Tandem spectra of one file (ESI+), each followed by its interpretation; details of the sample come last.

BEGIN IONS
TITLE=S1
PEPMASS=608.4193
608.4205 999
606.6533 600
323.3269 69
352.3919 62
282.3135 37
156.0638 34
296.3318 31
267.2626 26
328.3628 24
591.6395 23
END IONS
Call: Tentative composition C36H60NNaO3P+. This ion alone may not settle the call. tR 9.7 min.

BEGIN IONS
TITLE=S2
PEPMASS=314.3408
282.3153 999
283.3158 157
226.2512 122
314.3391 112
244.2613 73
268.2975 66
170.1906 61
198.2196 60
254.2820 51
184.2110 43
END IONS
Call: Tentative composition C20H44NO+. This scan alone may not settle the call. (p = 0.80). tR 9.8 min.
Annotated peaks: 282.3153: C19H40N+ (CH4O lost); 170.1906: C11H24N+

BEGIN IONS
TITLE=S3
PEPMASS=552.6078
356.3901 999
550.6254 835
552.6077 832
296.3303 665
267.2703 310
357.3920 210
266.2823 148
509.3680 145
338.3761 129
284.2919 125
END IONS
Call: Tentative composition C37H78NO+. (p = 0.72). tR 9.8 min.
Annotated peaks: 552.6077: C37H78NO+ precursor; 356.3901: C23H50NO+; 296.3303: C20H42N+; 267.2703: C18H35O+

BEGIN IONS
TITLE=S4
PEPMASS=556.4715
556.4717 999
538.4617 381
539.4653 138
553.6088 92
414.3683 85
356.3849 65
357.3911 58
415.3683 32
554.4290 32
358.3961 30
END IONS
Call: Tentative composition C36H62NO3+. tR 9.8 min.

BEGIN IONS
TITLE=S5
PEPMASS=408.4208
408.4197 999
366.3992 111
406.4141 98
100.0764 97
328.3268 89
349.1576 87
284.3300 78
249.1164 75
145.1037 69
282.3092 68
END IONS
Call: Tentative composition C27H54NO+. This scan alone may not settle the call. tR 9.9 min.

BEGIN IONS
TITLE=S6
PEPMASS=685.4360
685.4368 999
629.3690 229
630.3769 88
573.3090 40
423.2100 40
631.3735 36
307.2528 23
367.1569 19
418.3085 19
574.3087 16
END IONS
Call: The ion is C42H63NaO4P+. This ion alone may not settle the call. tR 9.9 min.

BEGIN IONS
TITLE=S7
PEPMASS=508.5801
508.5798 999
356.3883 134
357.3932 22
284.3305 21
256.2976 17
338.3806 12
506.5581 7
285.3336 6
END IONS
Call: Tentative composition C35H74N+. This scan alone may not settle the call. tR 9.9 min.

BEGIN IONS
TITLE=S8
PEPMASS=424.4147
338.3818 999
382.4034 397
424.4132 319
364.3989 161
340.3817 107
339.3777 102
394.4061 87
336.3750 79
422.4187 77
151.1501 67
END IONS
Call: Tentative composition C27H54NO2+. This scan alone may not settle the call. tR 10.0 min.

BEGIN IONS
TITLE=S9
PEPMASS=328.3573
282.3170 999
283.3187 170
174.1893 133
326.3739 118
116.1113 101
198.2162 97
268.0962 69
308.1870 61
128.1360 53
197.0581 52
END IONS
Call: C21H46NO+; most likely C21H45NO as [M+H]+. No structure assigned. This scan alone may not settle the call. (p = 0.84). tR 10.0 min.
Annotated peaks: 282.3170: C19H40N+ (C2H6O lost)

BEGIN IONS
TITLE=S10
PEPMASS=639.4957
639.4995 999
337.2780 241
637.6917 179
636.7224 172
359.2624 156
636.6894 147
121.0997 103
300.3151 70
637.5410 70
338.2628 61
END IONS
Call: Tentative composition C41H67O5+. tR 10.1 min.

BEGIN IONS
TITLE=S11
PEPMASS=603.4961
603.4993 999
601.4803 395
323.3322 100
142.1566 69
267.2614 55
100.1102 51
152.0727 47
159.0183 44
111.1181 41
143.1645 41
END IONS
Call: Tentative composition C38H67O5+. This scan alone may not settle the call. tR 10.1 min.

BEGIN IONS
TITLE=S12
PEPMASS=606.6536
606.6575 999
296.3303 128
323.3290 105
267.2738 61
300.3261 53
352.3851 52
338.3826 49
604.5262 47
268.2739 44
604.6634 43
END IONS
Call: Likely siloxane background ion. This scan alone may not settle the call. (p = 0.93). tR 10.2 min.

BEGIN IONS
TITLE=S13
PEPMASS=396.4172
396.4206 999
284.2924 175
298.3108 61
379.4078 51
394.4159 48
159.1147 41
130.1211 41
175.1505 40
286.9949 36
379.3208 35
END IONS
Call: Tentative composition C26H54NO+. This scan alone may not settle the call. tR 10.2 min.

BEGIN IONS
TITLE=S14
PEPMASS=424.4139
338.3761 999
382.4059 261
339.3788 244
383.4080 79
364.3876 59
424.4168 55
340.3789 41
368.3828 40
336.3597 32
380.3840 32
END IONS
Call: The ion is C27H54NO2+. This scan alone may not settle the call. tR 10.3 min.

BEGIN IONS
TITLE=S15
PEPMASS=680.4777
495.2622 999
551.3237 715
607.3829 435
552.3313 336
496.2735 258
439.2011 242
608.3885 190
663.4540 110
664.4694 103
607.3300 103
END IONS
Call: Tentative composition C42H67NO4P+. tR 10.4 min.

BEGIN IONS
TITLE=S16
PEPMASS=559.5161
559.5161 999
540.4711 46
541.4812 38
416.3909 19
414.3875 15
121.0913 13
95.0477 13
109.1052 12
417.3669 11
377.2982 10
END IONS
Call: The ion is C34H68N2NaO2+. This ion alone may not settle the call. tR 10.4 min.

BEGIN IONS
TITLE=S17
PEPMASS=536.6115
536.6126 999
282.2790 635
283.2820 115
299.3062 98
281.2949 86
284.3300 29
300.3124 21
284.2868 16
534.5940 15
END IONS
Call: Tentative composition C37H78N+. tR 10.4 min.

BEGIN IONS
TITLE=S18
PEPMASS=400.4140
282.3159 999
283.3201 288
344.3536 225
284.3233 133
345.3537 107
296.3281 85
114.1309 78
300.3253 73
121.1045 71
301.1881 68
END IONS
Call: Tentative composition C25H54NO2+. This scan alone may not settle the call. (p = 0.78). tR 10.4 min.
Annotated peaks: 344.3536: C21H46NO2+ (C4H8 lost); 300.3253: C19H42NO+; 282.3159: C19H40N+

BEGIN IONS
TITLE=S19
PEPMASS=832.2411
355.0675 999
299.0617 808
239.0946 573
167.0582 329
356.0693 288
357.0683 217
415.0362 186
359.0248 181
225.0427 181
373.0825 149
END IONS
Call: Likely siloxane background ion. (p = 0.95). tR 10.4 min.

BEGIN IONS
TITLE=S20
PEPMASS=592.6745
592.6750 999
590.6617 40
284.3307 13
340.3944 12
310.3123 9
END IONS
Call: C41H86N+; most likely C41H85N as [M+H]+. No structure assigned. tR 10.5 min.

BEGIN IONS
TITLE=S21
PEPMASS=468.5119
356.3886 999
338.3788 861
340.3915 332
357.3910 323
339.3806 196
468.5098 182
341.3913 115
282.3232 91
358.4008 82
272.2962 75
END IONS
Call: Tentative composition C31H66NO+. (p = 0.52). tR 10.6 min.
Annotated peaks: 356.3886: C23H50NO+; 338.3788: C23H48N+; 272.2962: C17H38NO+

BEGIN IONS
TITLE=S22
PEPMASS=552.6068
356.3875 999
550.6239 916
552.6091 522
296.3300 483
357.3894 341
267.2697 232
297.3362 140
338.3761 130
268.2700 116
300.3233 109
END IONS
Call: Tentative composition C37H78NO+. tR 10.6 min.

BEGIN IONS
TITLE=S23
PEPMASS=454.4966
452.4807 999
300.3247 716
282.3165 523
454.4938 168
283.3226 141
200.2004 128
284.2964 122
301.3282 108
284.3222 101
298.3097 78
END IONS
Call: Tentative composition C30H64NO+. This scan alone may not settle the call. tR 10.6 min.

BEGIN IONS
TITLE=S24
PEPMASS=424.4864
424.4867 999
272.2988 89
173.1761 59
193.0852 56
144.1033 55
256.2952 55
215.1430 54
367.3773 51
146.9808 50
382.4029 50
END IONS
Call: Tentative composition C29H62N+. This scan alone may not settle the call. tR 10.9 min.

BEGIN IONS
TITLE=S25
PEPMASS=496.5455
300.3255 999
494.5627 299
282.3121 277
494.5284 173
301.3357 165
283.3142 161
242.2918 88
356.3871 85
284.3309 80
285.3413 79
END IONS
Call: Tentative composition C33H70NO+. tR 11.0 min.

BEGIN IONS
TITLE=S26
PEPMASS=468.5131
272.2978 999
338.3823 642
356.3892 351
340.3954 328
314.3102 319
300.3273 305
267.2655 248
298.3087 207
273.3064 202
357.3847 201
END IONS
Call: Tentative composition C31H66NO+. Some main peaks are unassigned, so the spectrum may be mixed. tR 11.1 min.

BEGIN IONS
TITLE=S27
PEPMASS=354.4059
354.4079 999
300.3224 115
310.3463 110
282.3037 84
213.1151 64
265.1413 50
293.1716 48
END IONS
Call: The ion is C24H52N+. tR 11.2 min.

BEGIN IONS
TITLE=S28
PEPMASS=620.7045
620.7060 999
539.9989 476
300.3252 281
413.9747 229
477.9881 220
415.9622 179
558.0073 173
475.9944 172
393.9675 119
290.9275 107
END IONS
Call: Likely inorganic or metal-containing ion. This scan alone may not settle the call. (p = 0.76). tR 11.2 min.

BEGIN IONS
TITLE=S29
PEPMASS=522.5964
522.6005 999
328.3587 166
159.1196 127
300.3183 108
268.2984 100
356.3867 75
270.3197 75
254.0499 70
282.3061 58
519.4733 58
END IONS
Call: Tentative composition C36H76N+. tR 11.3 min.

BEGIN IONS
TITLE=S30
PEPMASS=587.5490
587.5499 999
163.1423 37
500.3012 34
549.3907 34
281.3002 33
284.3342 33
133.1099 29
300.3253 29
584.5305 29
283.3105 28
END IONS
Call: The ion is C36H72N2NaO2+. This ion alone may not settle the call. tR 11.4 min.

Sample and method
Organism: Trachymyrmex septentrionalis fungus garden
MS platform: maXis
Material: fungus garden
Method: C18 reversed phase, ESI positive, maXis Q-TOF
Extract: dichloromethane:methanol 2:1
Data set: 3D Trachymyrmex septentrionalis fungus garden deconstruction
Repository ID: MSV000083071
